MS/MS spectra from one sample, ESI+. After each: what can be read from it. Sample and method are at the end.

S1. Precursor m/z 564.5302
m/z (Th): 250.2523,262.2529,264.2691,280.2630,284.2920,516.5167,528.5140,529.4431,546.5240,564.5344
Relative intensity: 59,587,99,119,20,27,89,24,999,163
annotation: C17H32N+,C18H32N+,C18H34N+,C18H34NO+,-,-,C36H66NO+,-,C36H68NO2+,C36H70NO3+ precursor
Best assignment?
A weak lead: Cer 36:2;O2, C36H69NO3, [M+H]+. Retention time: 7.0 min.

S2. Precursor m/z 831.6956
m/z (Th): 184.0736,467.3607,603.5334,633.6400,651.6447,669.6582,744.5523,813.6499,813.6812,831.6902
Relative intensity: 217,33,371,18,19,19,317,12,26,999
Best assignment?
Best ion formula, uncertain: C47H96N2O7P+. Retention time: 7.1 min.

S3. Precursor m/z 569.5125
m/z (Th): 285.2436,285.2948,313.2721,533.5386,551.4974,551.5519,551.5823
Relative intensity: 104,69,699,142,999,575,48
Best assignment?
Composition C35H69O5+; not identified further. This scan alone may not settle the call. Retention time: 7.1 min.

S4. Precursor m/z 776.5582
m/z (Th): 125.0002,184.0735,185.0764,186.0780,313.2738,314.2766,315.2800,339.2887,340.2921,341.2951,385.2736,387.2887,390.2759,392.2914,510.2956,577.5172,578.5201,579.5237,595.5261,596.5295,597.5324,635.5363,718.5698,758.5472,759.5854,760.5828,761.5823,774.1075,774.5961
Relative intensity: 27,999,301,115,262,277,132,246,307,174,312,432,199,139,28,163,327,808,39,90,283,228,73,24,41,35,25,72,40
annotation: -,C5H15NO4P+,-,-,C19H37O3+,-,-,C21H39O3+,-,-,-,C25H39O3+,C20H41NO4P+,C20H43NO4P+,-,C37H69O4+,-,-,-,-,-,-,-,-,-,-,-,-,-
Identity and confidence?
Best ion formula, uncertain: C45H79NO7P+. Retention time: 7.2 min.

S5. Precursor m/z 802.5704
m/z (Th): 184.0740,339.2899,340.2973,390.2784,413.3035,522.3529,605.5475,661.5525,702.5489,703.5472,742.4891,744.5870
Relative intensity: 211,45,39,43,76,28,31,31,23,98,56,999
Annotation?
Composition C47H81NO7P+; not identified further. Retention time: 7.2 min.

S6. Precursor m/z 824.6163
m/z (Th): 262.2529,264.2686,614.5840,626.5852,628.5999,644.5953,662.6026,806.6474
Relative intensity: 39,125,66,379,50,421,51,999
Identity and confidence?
Best ion formula, uncertain: C45H87NNaO10+. Another ion of the same compound would help confirm this. Retention time: 7.4 min.

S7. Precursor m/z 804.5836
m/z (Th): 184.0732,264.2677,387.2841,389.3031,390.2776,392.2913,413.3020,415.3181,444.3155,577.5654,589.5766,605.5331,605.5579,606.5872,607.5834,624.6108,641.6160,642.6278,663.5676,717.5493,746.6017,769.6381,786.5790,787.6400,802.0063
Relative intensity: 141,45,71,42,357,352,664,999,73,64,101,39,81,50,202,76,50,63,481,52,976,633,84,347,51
annotation: C5H15NO4P+,C18H34N+,-,C25H41O3+,-,C20H43NO4P+,C20H46O6P+,-,-,-,-,-,-,-,C43H75O+,C43H78NO+,-,-,-,-,-,-,C47H81NO6P+,-,-
Annotation?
Composition C47H83NO7P+; not identified further. Retention time: 7.6 min.

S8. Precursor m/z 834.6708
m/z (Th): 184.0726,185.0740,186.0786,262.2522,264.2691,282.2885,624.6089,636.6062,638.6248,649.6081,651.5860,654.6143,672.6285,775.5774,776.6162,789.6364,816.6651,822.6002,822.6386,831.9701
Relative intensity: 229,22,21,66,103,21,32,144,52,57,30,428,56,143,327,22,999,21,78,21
annotation: -,-,-,-,C18H34N+,-,-,C42H79NNaO+,C42H81NNaO+,C40H82NaO4+,-,C42H81NNaO2+,-,-,-,-,C48H91NNaO7+,-,-,-
Annotation?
A weak lead: HexCer 42:1;O2, C48H93NO8, [M+Na]+. Another ion of the same compound would help confirm this. Retention time: 7.7 min.

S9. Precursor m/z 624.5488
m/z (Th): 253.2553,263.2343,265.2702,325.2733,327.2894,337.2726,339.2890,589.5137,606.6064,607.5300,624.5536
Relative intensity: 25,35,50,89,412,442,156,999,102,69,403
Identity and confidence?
Composition C38H74NO5+; not identified further. Retention time: 7.9 min.

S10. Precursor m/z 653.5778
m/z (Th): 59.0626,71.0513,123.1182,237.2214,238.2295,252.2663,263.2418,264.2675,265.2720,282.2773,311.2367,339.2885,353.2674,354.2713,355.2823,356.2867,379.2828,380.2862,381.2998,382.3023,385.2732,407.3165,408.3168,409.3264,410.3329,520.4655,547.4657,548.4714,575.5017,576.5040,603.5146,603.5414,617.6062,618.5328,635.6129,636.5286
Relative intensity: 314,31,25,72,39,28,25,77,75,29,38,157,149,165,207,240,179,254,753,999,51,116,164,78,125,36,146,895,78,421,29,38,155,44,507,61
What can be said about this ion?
Best ion formula, uncertain: C39H77N2O5+. Another ion of the same compound would help confirm this. Retention time: 8.1 min.

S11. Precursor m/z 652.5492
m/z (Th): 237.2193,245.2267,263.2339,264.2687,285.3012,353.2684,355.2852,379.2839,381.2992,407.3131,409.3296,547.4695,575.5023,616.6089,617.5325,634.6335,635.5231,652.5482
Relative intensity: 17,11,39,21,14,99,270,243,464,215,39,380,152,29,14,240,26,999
annotation: -,-,-,C18H34N+,-,C21H37O4+,C21H39O4+,C23H39O4+,C23H41O4+,C25H43O4+,C25H45O4+,C35H63O4+,C37H67O4+,-,-,-,C39H71O6+,C39H74NO6+ precursor
What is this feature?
Best ion formula, uncertain: C39H74NO6+. Retention time: 8.1 min.

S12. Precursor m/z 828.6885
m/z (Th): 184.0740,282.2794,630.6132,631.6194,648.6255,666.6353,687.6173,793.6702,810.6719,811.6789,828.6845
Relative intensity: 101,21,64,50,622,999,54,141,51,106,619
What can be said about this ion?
Mass differences fit C6H12O6 to 648.6255. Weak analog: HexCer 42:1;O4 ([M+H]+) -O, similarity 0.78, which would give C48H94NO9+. Retention time: 8.1 min.

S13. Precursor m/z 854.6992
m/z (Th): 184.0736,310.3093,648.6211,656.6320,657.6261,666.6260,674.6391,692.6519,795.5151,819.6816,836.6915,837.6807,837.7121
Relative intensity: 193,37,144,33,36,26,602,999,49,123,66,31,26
annotation: C9H12O4+•,-,-,-,-,-,C48H82O+•,C44H86NO4+,-,-,-,-,-
Which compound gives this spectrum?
Best ion formula, uncertain: C50H96NO9+. This scan alone may not settle the call. Retention time: 8.1 min.

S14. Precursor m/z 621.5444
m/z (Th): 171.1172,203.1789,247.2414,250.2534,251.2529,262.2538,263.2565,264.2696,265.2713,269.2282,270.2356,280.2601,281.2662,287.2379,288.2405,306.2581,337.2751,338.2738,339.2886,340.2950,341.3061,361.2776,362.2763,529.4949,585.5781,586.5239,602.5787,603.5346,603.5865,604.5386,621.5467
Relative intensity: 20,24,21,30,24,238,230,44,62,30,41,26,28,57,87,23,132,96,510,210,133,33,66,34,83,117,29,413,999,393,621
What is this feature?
Best ion formula, uncertain: C39H73O5+. Retention time: 8.1 min.

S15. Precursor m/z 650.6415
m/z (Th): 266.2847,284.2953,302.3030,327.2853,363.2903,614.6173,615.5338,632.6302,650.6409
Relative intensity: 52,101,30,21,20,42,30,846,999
annotation: C18H36N+,C18H38NO+,-,-,-,-,-,C42H82NO2+,C42H84NO3+ precursor
Which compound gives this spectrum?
A weak lead: Cer 42:1;O2, C42H83NO3, [M+H]+. Retention time: 8.1 min.

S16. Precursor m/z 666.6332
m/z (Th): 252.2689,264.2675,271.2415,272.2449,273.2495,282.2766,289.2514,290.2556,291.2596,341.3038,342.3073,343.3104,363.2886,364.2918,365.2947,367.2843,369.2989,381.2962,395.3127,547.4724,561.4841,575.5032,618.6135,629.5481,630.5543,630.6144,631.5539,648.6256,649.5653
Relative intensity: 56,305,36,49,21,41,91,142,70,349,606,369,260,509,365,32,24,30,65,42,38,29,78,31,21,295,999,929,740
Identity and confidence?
Mass differences fit H2O to 648.6256, 2 H2O to 630.6144. Retention time: 8.3 min.

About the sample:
Organism or sample type: Mus musculus
Treatment: control diet
Strain: BKS (C57BLKS/J)
Genotype: db/+ heterozygote
Time: 36 weeks of age
Method: QTOF positive mode
Material: sciatic nerve
Title: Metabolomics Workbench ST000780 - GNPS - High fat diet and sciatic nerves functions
